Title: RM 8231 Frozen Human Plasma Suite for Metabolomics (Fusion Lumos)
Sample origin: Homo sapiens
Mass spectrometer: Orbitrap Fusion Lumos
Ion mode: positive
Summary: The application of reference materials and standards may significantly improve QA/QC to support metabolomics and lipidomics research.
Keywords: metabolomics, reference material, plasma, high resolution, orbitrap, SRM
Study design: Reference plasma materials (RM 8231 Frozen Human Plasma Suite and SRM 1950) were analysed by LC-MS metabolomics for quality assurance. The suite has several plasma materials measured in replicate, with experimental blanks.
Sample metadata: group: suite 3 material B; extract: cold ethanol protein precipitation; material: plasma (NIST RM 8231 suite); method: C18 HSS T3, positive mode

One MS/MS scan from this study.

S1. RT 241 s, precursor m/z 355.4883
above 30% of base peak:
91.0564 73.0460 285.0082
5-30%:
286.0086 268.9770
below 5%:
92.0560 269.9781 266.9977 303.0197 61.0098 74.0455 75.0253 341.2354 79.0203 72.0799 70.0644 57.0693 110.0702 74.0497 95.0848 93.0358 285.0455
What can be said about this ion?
Likely siloxane background ion.
